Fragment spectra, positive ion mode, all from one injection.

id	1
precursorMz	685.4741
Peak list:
1) '89.060','297'
2) '133.086','437' [C6H13O3+]
3) '227.201','9999' [C14H27O2+]
4) '228.204','1538'
5) '619.404','1184' [C32H59O11+ loss of C2H10O2]
6) '620.405','360'
$$$$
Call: [M+H]+ of C34H68O13; probably CCCCCCCCCCCC(=O)OCCOCCOCCOCCOCCOCCOCCOCCOCCOCCOCCO or a near isomer. Likely class: Fatty Acyls. Estimated probability 0.73. RT = 7.0 min.
Candidates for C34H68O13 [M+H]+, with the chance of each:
  CCCCCCCCCCCC(=O)OCCOCCOCCOCCOCCOCCOCCOCCOCCOCCOCCO: 0.73
  none of these: 0.27

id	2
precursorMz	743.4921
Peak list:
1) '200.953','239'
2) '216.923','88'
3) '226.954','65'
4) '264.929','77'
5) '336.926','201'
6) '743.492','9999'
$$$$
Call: Ion formula C38H72NaO12+; adduct and structure open. Another ion of the same compound would help confirm this. RT = 8.0 min

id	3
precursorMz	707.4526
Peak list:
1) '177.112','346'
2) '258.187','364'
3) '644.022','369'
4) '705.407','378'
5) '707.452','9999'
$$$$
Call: Tentative composition C34H68NaO13+. This scan alone may not settle the call. RT = 7.1 min

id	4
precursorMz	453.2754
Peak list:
1) '89.060','209'
2) '95.087','93'
3) '133.086','171'
4) '196.084','109'
5) '218.100','86'
6) '227.201','3366' [C14H27O2+]
7) '228.204','479'
8) '450.268','169'
9) '450.764','133'
10) '453.275','9999' [C27H37N2O4+ precursor]
$$$$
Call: [M+H]+ of C27H36N2O4; best candidate, uncertain: Repaglinide, CCOc1cc(CC(=O)NC(CC(C)C)c2ccccc2N2CCCCC2)ccc1C(=O)O. This scan alone may not settle the call. Estimated probability 0.56. RT = 6.9 min.
Candidates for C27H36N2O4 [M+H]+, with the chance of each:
  Repaglinide, CCOc1cc(CC(=O)NC(CC(C)C)c2ccccc2N2CCCCC2)ccc1C(=O)O: 0.56
  none of these: 0.44

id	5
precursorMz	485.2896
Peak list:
1) '91.054','1481' [C7H7+ benzyl/tropylium]
2) '105.070','572' [C8H9+]
3) '109.065','771' [C7H9O+]
4) '127.076','777' [C7H11O2+]
5) '133.101','9999' [C10H13+]
6) '134.106','719'
7) '149.096','3610' [C10H13O+]
8) '171.100','1365' [C9H15O3+]
9) '453.292','1821'
10) '453.795','793'
$$$$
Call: [M+H]+ of C29H40O6, probably CCCc1ccc(C2OC(C(O)CO)C3OC(c4ccc(CCC)cc4)OC(CCC)C3O2)cc1. Likely class: Benzene and substituted derivatives. Estimated probability 0.72. RT = 7.6 min.
Candidates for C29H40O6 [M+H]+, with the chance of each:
  CCCc1ccc(C2OC(C(O)CO)C3OC(c4ccc(CCC)cc4)OC(CCC)C3O2)cc1: 0.72
  none of these: 0.28

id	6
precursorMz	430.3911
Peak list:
1) '90.977','313'
2) '158.962','402'
3) '226.952','310'
4) '311.294','9999' [C20H39O2+]
5) '312.297','1819'
6) '430.388','1154' [C25H52NO4+ precursor]
$$$$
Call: [M]+ of C25H52NO4; a weak lead is bis(2-hydroxyethyl)-methyl-(2-octadecanoyloxyethyl)azanium, CCCCCCCCCCCCCCCCCC(=O)OCC[N+](C)(CCO)CCO or something close to it. Estimated probability 0.62. RT = 7.3 min.
Candidates, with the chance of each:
  bis(2-hydroxyethyl)-methyl-(2-octadecanoyloxyethyl)azanium, CCCCCCCCCCCCCCCCCC(=O)OCC[N+](C)(CCO)CCO as [M]+: 0.62
  2-(2-prop-2-enoxyethoxy)ethyl octadecanoate, C=CCOCCOCCOC(=O)CCCCCCCCCCCCCCCCC as [M+NH4]+: 0.04
  2-[2-[2-(methylamino)ethoxy]ethoxy]ethyl octadecanoate, CCCCCCCCCCCCCCCCCC(=O)OCCOCCOCCNC as [M+H]+: 0.03
  none of these: 0.31

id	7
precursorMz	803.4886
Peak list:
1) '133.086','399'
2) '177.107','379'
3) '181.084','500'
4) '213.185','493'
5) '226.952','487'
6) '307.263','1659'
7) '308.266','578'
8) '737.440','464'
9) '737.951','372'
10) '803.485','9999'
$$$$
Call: Fragments with one fitting formula: 133.086 C6H13O3+. Commonly read as 133.086 (polyethylene glycol unit), though other structures fit. No confident formula. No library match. RT = 6.6 min

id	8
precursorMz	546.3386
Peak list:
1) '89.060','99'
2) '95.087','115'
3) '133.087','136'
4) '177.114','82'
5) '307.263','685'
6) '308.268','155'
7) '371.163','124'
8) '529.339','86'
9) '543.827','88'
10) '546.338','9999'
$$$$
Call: Fragments with one fitting formula: 89.060 C4H9O2+. No confident formula. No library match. RT = 6.8 min

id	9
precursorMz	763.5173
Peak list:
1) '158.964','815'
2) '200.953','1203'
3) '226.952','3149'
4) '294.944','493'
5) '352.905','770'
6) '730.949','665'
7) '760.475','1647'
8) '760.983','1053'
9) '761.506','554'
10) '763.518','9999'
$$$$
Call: Tentative composition C38H76NaO13+. This scan alone may not settle the call. RT = 8.2 min

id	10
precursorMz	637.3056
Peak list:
1) '147.117','737' [C11H15+]
2) '239.048','747'
3) '337.025','3274'
4) '393.085','3464' [C15H23O8P2+]
5) '469.119','892' [C21H27O8P2+]
6) '525.180','3772' [C25H35O8P2+]
7) '526.181','1139'
8) '581.242','9999' [C29H43O8P2+ loss of C4H8]
9) '582.247','3779'
10) '637.307','2524' [C33H51O8P2+ precursor]
$$$$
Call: Tentative composition C33H51O8P2+. Estimated probability 0.58. RT = 8.2 min.
Candidates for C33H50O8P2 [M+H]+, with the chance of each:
  CC(C)(C)c1ccc(OP2(=O)OCC3(CO2)COP(=O)(Oc2ccc(C(C)(C)C)cc2C(C)(C)C)OC3)c(C(C)(C)C)c1: 0.47
  none of these: 0.53

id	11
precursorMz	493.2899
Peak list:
1) '120.967','978'
2) '153.088','349'
3) '171.099','2480' [C7H16NaO3+]
4) '251.066','9999' [C7H17NaO6P+]
5) '252.068','842'
6) '265.084','437'
7) '363.190','2907' [C15H33NaO6P+]
8) '364.190','434'
9) '381.167','1540'
10) '493.290','2878' [C22H47NaO8P+ precursor]
$$$$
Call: C22H47NaO8P+; most likely C22H47O8P as [M+Na]+. No structure assigned. Estimated probability 0.82. RT = 7.0 min

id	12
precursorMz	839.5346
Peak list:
1) '707.455','222' [C34H68NaO13+]
2) '708.459','71'
3) '839.534','9999' [C40H80NaO16+ precursor]
$$$$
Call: [M+Na]+ of C40H80O16; a weak lead is CCCCCCCCCCCC(=O)OCCOCCOCCOCCOCCOCCOCCOCCOCCOCCOCCOCCOCCOCCO or something close to it. Estimated probability 0.54. RT = 6.9 min

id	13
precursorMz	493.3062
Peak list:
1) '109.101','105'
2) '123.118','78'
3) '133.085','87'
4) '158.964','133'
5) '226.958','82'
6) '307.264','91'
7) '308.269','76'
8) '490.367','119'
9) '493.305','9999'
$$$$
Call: Tentative composition C30H41N2O4+. This scan alone may not settle the call. RT = 7.9 min

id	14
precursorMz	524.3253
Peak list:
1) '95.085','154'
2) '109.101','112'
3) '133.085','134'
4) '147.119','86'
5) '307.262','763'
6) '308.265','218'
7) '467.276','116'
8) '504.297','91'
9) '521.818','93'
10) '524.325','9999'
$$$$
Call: Fragments with one fitting formula: 109.101 C8H13+, 95.085 C7H11+. No confident formula. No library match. RT = 6.8 min

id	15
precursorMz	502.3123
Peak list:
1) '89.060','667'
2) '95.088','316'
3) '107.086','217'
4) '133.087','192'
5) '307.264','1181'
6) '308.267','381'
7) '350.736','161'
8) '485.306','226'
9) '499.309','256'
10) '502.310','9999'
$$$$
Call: Fragments with one fitting formula: 107.086 C8H11+, 89.060 C4H9O2+. Commonly read as 89.060 (polyethylene glycol unit), though other structures fit. No confident formula. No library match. RT = 6.8 min

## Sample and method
Source given for the study: Marine Sediment
Acquired on: impact
Method: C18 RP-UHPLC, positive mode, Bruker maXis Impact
Material: marine reef sediment
Extract: 50% methanol
Data set: SEED Sediment Samples Dec 2018
